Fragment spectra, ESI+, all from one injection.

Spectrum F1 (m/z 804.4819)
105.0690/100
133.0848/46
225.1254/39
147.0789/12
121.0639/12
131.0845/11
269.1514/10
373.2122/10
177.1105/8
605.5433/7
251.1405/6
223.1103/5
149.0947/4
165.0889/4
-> By mass alone: 133.0848 C6H13O3+, 131.0845 C10H11+, 121.0639 C8H9O+, 105.0690 C8H9+. Often a marker: 133.0848 (polyethylene glycol unit); isomers are possible. Formula: undetermined. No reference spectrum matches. It comes off at 775 s.

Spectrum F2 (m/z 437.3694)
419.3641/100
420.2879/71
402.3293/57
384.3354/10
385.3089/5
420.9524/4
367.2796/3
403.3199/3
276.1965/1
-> Best ion formula, uncertain: C26H49N2O3+. This scan alone may not settle the call. It comes off at 781 s.

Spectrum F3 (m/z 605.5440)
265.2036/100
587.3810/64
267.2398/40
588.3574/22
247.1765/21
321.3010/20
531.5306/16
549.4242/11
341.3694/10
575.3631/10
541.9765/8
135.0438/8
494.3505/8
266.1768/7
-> The ion is C39H73O4+. This scan alone may not settle the call. It comes off at 784 s.

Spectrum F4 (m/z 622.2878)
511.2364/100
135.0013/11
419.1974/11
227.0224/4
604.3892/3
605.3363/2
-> Likely formula C36H41ClO6 ([M+NH4]+, ion C36H45ClNO6+). Class: Benzene and substituted derivatives. This scan alone may not settle the call. It comes off at 793 s.
Peaks: 511.2364 C34H36ClO2+ loss of C2H9NO4 | 419.1974 C27H30ClNO+•
Structure candidates for C36H41ClO6 [M+NH4]+, most likely first: CC(C)(c1ccc(O)cc1)c1ccc(OCC(O)COc2ccc(C(C)(C)c3ccc(OCC(O)CCl)cc3)cc2)cc1 (in silico) 18% | none of these 82%

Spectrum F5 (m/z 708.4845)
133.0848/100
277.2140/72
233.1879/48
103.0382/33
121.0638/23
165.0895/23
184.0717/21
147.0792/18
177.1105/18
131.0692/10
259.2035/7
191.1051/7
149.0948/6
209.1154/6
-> Likely formula C36H66O12 ([M+NH4]+, ion C36H70NO12+). It comes off at 794 s.
Peaks: 277.2140 C18H29O2+ | 259.2035 C18H27O+ | 233.1879 C16H25O+ | 209.1154 C12H17O3+ | 191.1051 C12H15O2+ | 184.0717 C9H12O4+• | 177.1105 C8H17O4+ | 165.0895 C10H13O2+ | 149.0948 C10H13O+ | 147.0792 C10H11O+ | 133.0848 C6H13O3+ | 131.0692 C6H11O3+ | 121.0638 C8H9O+ | 103.0382 C4H7O3+
Structure candidates for C36H66O12 [M+NH4]+, most likely first: Octoxynol-11, CC(C)(C)CC(C)(C)c1ccc(OCCOCCOCCOCCOCCOCCOCCOCCOCCOCCOCCO)cc1 44% | CCCCCCCCc1ccc(OCCOCCOCCOCCOCCOCCOCCOCCOCCOCCOCCO)cc1 20% | none of these 36%

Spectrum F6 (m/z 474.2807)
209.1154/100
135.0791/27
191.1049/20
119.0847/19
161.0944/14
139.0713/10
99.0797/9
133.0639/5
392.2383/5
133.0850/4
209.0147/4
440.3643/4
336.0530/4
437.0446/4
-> Likely formula C27H36O6 ([M+NH4]+, ion C27H40NO6+). It comes off at 799 s.
Peaks: 209.1154 C12H17O3+ | 191.1049 C12H15O2+ | 161.0944 C11H13O+ | 135.0791 C9H11O+ | 133.0639 C9H9O+ | 119.0847 C9H11+ | 99.0797 C6H11O+

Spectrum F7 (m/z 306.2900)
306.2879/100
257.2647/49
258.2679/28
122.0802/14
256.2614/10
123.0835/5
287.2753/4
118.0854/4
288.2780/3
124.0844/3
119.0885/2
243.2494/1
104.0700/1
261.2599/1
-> Formula: undetermined. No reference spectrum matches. It comes off at 799 s.

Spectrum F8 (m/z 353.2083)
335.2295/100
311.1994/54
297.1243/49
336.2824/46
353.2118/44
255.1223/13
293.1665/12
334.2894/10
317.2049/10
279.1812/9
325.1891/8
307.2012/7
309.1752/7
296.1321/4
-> Best ion formula, uncertain: C23H29O3+. This scan alone may not settle the call. Much of the strong signal is not assigned to this ion. It comes off at 806 s.

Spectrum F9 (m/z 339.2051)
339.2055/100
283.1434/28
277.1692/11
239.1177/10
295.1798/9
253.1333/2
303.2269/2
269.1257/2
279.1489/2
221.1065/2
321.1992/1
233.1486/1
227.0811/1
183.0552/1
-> Precursor loses C4H8 to 283.1434. Formula candidates: C19H32O3P+ (score 0.15, explains 82%). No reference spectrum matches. It comes off at 811 s.

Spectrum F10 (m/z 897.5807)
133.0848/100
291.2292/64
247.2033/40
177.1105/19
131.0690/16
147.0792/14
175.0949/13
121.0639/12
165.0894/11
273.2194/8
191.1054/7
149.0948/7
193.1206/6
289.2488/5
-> By mass alone: 149.0948 C10H13O+, 133.0848 C6H13O3+, 131.0690 C6H11O3+, 121.0639 C8H9O+. Often a marker: 133.0848 (polyethylene glycol unit); isomers are possible. Formula: undetermined. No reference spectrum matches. It comes off at 819 s.

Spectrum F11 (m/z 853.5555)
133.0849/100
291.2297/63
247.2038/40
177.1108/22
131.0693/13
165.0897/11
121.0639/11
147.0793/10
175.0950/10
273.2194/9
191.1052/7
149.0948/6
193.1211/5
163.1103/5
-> By mass alone: 149.0948 C10H13O+, 133.0849 C6H13O3+, 131.0693 C6H11O3+, 121.0639 C8H9O+. Often a marker: 133.0849 (polyethylene glycol unit); isomers are possible. Formula: undetermined. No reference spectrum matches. It comes off at 820 s.

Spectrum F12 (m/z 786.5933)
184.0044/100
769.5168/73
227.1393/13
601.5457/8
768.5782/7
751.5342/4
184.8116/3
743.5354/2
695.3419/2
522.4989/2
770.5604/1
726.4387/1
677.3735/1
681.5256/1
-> Best ion formula, uncertain: C44H85NO8P+. This scan alone may not settle the call. It comes off at 822 s.

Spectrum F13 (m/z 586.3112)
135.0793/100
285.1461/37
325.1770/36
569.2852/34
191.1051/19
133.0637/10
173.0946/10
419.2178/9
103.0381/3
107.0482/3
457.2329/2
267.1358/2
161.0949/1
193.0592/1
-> [M+NH4]+ of C36H40O6; a weak lead is CC(C)(c1ccc(O)cc1)c1ccc(OCC(O)COc2ccc(C(C)(C)c3ccc(OCC4CO4)cc3)cc2)cc1 or something close to it. Class: Benzene and substituted derivatives. It comes off at 823 s.
Peaks: 569.2852 C36H41O6+ loss of NH3 | 419.2178 C27H31O4+ loss of C9H13NO2 | 325.1770 C21H25O3+ | 285.1461 C18H21O3+ | 191.1051 C12H15O2+ | 173.0946 C12H13O+ | 135.0793 C9H11O+ | 133.0637 C9H9O+
Structure candidates for C36H40O6 [M+NH4]+, most likely first: CC(C)(c1ccc(O)cc1)c1ccc(OCC(O)COc2ccc(C(C)(C)c3ccc(OCC4CO4)cc3)cc2)cc1 22% | CC1(C)c2ccc(cc2)OCC(O)COc2ccc(cc2)C(C)(C)c2ccc(cc2)OCC(O)COc2ccc1cc2 22% | none of these 56%

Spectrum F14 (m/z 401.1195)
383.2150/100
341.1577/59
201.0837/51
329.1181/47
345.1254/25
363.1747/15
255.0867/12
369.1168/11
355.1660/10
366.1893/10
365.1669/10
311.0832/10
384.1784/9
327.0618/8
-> Best ion formula, uncertain: C21H21O8+. This scan alone may not settle the call. Much of the strong signal is not assigned to this ion. It comes off at 826 s.

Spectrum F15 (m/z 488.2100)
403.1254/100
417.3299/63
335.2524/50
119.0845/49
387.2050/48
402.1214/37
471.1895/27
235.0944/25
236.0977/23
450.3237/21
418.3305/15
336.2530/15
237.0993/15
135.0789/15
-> By mass alone: 135.0789 C9H11O+, 119.0845 C9H11+. Formula: undetermined. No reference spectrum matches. It comes off at 826 s.

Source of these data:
Source: Homo sapiens
Acquired on: LTQ Orbitrap Velos
Preparation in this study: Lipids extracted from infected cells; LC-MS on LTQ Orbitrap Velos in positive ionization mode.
This injection: strain: 2B4; method: lipidomics, positive ionization, LTQ Orbitrap Velos; material: cells; dose: MOI 5; treatment: icSARS-CoV delta ORF6 mutant infection; time: 48 h post-infection
Title: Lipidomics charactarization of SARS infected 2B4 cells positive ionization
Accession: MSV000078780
